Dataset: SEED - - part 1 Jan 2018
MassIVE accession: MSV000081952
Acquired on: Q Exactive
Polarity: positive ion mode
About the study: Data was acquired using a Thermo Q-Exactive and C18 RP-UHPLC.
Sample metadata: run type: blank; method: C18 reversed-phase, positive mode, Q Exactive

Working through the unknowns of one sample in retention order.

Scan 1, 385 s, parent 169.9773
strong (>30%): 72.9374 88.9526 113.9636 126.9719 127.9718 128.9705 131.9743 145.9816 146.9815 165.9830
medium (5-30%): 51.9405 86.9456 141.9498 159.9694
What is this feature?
Reads as inorganic or metal-containing ion. (p = 0.80)

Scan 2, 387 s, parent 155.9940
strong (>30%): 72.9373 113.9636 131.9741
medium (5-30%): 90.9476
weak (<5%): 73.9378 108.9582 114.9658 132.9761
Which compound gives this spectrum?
Reads as inorganic or metal-containing ion. (p = 0.80)

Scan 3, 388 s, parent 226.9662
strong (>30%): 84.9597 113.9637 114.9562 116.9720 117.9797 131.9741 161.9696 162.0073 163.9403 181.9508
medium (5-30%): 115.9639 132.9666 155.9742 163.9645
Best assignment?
Reads as inorganic or metal-containing ion. (p = 0.80)

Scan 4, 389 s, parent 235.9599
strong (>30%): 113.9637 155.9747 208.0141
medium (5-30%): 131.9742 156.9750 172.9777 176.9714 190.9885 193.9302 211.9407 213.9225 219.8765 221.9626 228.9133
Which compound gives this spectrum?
Reads as inorganic or metal-containing ion. (p = 0.65)

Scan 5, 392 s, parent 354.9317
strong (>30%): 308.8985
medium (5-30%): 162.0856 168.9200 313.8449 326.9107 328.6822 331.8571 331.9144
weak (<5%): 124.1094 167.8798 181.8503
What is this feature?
Reads as inorganic or metal-containing ion. (p = 0.80)

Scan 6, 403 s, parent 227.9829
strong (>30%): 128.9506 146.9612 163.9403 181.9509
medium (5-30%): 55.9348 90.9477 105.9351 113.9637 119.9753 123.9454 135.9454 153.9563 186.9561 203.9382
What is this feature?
Reads as inorganic or metal-containing ion. (p = 0.80)

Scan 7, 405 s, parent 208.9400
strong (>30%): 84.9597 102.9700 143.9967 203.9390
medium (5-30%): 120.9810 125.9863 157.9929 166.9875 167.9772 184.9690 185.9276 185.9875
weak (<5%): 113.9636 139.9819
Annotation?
Reads as inorganic or metal-containing ion. (p = 0.80)

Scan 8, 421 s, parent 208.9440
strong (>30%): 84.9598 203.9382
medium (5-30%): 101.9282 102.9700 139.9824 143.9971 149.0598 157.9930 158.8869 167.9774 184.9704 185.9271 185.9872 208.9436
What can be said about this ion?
Reads as inorganic or metal-containing ion. (p = 0.80)

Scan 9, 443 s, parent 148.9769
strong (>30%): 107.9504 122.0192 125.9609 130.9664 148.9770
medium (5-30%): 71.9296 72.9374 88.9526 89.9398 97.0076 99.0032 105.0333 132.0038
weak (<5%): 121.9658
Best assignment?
Reads as inorganic or metal-containing ion. (p = 0.80)

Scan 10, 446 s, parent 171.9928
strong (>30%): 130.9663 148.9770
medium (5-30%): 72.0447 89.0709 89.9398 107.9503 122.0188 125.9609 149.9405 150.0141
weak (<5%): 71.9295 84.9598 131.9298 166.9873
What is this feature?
Reads as inorganic or metal-containing ion. (p = 0.80)

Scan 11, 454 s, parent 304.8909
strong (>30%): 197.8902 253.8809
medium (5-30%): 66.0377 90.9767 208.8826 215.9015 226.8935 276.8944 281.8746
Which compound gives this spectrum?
Reads as inorganic or metal-containing ion. (p = 0.80)

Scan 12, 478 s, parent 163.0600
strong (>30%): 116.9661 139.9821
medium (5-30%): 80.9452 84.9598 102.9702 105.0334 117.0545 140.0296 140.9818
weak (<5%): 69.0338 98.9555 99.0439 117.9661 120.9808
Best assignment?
Tentative composition C6H11O5+. The call may need more than this one scan. Much of the strong signal is not assigned to this ion.

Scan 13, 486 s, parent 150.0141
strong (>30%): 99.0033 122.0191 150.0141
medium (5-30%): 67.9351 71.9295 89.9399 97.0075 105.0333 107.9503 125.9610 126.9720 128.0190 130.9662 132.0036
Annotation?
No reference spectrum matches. No confident formula. Precursor loses H2O to 132.0036, CO to 122.0191.

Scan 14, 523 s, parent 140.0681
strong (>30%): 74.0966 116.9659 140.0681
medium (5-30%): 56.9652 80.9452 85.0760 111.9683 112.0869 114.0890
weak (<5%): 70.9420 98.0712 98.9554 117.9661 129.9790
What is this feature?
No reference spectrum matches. No confident formula.

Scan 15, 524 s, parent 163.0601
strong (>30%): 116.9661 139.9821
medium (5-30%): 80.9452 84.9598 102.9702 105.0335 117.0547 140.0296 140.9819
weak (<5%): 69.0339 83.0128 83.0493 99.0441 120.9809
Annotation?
Tentative composition C6H11O5+. The call may need more than this one scan. Much of the strong signal is not assigned to this ion.
